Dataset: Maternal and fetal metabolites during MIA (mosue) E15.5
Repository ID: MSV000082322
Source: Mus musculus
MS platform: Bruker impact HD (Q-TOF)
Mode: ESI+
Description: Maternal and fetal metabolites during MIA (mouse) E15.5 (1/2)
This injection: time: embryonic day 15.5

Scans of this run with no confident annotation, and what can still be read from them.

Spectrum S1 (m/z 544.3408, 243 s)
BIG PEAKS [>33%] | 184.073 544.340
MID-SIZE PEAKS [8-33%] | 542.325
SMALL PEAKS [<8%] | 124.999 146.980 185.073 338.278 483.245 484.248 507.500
C28H51NO7P+; most likely C28H50NO7P as [M+H]+. No structure assigned.
Peak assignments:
  544.340: C28H51NO7P+ (precursor)
  184.073: C5H15NO4P+
  124.999: C2H6O4P+

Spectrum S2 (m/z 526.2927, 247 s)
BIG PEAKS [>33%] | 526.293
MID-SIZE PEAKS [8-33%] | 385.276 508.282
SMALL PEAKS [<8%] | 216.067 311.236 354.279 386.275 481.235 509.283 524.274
Tentative composition C27H45NO7P+.

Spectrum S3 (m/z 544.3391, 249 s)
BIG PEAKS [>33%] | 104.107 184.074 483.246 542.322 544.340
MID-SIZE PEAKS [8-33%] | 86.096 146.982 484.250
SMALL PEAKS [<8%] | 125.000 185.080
Probably LPC 20:4, C28H50NO7P, as [M+H]+.

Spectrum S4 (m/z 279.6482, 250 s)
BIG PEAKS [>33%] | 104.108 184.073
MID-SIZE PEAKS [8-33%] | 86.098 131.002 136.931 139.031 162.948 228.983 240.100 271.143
No annotation.

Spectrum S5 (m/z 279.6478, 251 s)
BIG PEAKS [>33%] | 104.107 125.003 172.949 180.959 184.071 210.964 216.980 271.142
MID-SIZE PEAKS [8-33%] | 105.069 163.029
No confident match or formula.

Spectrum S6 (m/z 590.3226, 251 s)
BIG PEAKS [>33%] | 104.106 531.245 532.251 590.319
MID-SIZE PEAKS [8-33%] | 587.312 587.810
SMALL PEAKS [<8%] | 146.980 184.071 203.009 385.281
Tentatively the lipid LPC 22:6 (C30H50NO7P, [M+Na]+).
Peak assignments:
  590.319: C30H50NNaO7P+ (precursor)
  531.245: C27H41NaO7P+ (C3H9N lost)
  146.980: C2H5NaO4P+
  104.106: C5H14NO+

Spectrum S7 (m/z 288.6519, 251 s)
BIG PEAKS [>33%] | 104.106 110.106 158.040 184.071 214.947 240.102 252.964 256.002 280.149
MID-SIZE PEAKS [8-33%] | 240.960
Unknown.

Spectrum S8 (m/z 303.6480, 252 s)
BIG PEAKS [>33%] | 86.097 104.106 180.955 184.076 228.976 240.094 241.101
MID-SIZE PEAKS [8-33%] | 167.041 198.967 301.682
Fragments with one fitting formula: 86.097 C5H12N+.

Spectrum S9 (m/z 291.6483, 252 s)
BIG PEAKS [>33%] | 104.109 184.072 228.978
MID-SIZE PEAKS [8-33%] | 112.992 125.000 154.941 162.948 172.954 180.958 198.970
No annotation.

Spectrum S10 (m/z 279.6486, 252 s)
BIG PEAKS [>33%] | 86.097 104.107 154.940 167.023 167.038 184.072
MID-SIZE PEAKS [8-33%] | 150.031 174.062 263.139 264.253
Unassigned.

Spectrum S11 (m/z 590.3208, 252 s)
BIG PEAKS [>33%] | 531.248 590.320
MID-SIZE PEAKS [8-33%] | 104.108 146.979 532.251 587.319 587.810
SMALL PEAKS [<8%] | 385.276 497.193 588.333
Probably LPC 22:6, C30H50NO7P, as [M+Na]+.
Peak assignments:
  590.320: C30H50NNaO7P+ (precursor)
  531.248: C27H41NaO7P+ (C3H9N lost)
  104.108: C5H14NO+

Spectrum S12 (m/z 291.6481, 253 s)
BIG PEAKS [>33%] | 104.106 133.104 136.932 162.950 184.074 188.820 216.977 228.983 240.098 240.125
Not annotated.

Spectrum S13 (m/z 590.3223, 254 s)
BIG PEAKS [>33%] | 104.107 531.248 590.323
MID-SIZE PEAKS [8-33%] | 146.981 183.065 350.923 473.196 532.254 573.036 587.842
Tentatively the lipid LPC 22:6 (C30H50NO7P, [M+Na]+).
Peak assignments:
  590.323: C30H50NNaO7P+ (precursor)
  531.248: C27H41NaO7P+ (C3H9N lost)
  183.065: C9H11O4+
  146.981: C2H5NaO4P+
  104.107: C5H14NO+

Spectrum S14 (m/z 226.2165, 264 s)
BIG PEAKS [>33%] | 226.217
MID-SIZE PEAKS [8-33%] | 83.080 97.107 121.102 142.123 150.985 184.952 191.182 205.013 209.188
Tentative composition C14H28NO+.

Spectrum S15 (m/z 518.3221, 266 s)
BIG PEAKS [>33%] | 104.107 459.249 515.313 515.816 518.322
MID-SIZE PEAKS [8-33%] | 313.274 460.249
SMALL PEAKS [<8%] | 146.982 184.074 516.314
Probably LPC 16:0, C24H50NO7P, as [M+Na]+.
Peak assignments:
  518.322: C24H50NNaO7P+ (precursor)
  459.249: C21H41NaO7P+ (C3H9N lost)
  313.274: C19H37O3+
  184.074: C12H10NO+
  146.982: C2H5NaO4P+
  104.107: C5H14NO+
